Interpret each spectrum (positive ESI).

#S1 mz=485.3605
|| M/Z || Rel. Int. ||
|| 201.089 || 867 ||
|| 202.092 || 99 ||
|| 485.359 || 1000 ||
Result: Best ion formula, uncertain: C31H49O4+. A better scan would help confirm this. Retention time: 596 s.

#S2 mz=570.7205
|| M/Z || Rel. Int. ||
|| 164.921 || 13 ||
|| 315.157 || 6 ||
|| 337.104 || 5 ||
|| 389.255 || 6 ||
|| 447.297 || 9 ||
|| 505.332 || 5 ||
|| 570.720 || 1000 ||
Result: Likely inorganic or metal-containing ion. A better scan would help confirm this. (p = 0.69). Retention time: 599 s.

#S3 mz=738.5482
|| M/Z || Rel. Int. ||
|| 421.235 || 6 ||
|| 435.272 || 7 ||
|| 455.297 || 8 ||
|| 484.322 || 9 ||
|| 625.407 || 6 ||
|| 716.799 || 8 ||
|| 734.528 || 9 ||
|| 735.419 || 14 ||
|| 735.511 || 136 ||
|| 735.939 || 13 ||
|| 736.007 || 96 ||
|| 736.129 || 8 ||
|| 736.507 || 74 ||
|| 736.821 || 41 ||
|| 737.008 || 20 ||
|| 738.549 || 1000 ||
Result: Composition C40H77NNaO9+; not identified further. Another ion of the same compound would help confirm this. Retention time: 588 s.

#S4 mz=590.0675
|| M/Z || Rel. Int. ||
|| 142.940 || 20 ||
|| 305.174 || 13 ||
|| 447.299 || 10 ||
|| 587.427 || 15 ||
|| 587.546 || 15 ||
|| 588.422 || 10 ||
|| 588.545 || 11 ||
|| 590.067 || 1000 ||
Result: Likely inorganic or metal-containing ion. A better scan would help confirm this. (p = 0.70). Retention time: 611 s.

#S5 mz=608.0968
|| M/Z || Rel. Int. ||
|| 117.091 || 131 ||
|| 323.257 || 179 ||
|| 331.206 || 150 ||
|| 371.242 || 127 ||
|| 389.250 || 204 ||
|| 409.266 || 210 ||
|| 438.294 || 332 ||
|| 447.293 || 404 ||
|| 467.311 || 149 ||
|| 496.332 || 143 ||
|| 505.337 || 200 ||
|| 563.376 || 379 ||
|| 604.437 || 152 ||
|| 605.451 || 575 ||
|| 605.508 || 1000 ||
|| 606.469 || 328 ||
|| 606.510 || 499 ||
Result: Likely inorganic or metal-containing ion. A better scan would help confirm this. (p = 0.75). Retention time: 627 s.

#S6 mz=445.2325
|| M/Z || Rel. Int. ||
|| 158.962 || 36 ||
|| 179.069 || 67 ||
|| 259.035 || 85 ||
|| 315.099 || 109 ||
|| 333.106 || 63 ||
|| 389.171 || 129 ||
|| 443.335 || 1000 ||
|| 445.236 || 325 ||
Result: Best ion formula, uncertain: C20H39NaO7P+. Much of the strong signal is not assigned to this ion. Retention time: 628 s.

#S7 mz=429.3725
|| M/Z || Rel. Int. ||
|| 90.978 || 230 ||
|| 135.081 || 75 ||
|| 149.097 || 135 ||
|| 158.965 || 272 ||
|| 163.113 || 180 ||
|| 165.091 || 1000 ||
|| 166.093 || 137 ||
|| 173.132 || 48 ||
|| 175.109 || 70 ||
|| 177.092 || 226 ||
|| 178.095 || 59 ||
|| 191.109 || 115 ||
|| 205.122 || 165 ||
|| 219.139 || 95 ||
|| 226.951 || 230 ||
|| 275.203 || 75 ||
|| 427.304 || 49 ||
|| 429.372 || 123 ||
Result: C29H49O2+; most likely C29H48O2 as [M+H]+. No structure assigned. Likely class: Prenol lipids. (p = 0.74). Retention time: 611 s.
Candidates, with the chance of each: Cc1c(C)c2c(c(C)c1O)CCC(C)(C=CCC(C)CCCC(C)CCCC(C)C)O2 as [M+H]+ (13%); Cc1c(C)c2c(c(C)c1O)CCC(C)(CCCC(C)CCCC(C)CCCC(C)(C)O)O2 as [M+H-H2O]+ (7%); 13-hydroxy-alpha-tocopherol, Cc1c(C)c2c(c(C)c1O)CCC(C)(CCCC(C)CCCC(C)CCCC(C)CO)O2 as [M+H-H2O]+ (4%); not listed (76%)
Annotated peaks: m/z 135.081 C9H11O+; m/z 149.097 C10H13O+; m/z 163.113 C11H15O+; m/z 165.091 C10H13O2+; m/z 173.132 C13H17+; m/z 177.092 C11H13O2+; m/z 191.109 C12H15O2+; m/z 205.122 C13H17O2+; m/z 219.139 C14H19O2+; m/z 275.203 C18H27O2+; m/z 429.372 C29H49O2+ precursor

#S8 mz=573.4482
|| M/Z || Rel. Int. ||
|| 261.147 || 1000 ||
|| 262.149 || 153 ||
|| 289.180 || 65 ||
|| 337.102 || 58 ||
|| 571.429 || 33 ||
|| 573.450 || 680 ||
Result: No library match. Candidate ion formulas, none certain: C31H61N2O7+ 0.19. Retention time: 623 s.

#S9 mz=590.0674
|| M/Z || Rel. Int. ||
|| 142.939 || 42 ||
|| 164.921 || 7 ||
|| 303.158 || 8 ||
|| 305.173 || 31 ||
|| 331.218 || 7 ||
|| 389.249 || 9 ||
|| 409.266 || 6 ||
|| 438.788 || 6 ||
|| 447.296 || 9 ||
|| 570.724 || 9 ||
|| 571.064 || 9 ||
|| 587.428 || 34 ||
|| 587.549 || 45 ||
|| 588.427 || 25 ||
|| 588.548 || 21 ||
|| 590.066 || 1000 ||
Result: Likely inorganic or metal-containing ion. A better scan would help confirm this. (p = 0.74). Retention time: 610 s.

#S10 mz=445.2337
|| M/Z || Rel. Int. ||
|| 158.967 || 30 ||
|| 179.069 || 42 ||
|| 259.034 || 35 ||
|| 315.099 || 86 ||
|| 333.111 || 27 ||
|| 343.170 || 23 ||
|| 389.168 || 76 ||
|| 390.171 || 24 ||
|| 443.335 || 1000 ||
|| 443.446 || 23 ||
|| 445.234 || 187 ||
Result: Best ion formula, uncertain: C20H39NaO7P+. Much of the strong signal is not assigned to this ion. Retention time: 618 s.

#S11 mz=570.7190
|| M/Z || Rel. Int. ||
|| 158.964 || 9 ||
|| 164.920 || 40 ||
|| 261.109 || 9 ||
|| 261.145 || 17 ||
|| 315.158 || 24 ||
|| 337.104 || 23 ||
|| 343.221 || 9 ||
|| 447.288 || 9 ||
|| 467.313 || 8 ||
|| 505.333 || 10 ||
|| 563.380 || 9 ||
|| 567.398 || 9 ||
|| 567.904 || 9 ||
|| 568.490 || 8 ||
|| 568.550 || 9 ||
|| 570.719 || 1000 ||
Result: Likely inorganic or metal-containing ion. A better scan would help confirm this. (p = 0.68). Retention time: 597 s.

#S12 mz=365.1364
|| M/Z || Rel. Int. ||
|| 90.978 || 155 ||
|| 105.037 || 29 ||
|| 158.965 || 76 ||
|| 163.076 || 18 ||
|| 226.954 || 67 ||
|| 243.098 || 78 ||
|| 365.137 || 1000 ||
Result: Best ion formula, uncertain: C20H22NaO5+. A better scan would help confirm this. (p = 0.74). Retention time: 615 s.
Annotated peaks: m/z 90.978 C3NaO2+; m/z 163.076 C10H11O2+; m/z 243.098 C13H16NaO3+; m/z 365.137 C20H22NaO5+ precursor

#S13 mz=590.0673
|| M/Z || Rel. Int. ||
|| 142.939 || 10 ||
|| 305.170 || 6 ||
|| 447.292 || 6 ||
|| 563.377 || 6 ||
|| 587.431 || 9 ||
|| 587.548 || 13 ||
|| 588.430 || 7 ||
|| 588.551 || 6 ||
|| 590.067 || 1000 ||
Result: Likely inorganic or metal-containing ion. A better scan would help confirm this. (p = 0.73). Retention time: 612 s.

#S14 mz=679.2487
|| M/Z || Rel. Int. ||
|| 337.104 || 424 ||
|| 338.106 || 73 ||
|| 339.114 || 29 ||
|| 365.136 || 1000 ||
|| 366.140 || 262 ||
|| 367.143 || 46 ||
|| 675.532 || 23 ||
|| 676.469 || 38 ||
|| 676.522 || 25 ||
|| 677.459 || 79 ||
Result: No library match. Candidate ion formulas, none certain: C29H43O18+ 0.24. Retention time: 607 s.

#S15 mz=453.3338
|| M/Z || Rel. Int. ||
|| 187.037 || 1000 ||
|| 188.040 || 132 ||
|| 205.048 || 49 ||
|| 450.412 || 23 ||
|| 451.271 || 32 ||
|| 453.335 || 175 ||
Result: Best ion formula, uncertain: C28H46NaO3+. (p = 0.58). Retention time: 610 s.
Candidates for C28H46O3 [M+Na]+, with the chance of each: Cc1c(O)cc2c(c1C=O)OC(C)(CCCC(C)CCCC(C)CCCC(C)C)CC2 (11%); Cc1cc(O)c(C=O)c2c1OC(C)(CCCC(C)CCCC(C)CCCC(C)C)CC2 (10%); CC(=O)c1c(O)ccc2c1OC(C)(CCCC(C)CCCC(C)CCCC(C)C)CC2 (6%); CC(=O)c1cc2c(cc1O)OC(C)(CCCC(C)CCCC(C)CCCC(C)C)CC2 (4%); not listed (69%)

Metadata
Organism or sample type: Homo sapiens
Acquired on: impact
Material: Stool
Method: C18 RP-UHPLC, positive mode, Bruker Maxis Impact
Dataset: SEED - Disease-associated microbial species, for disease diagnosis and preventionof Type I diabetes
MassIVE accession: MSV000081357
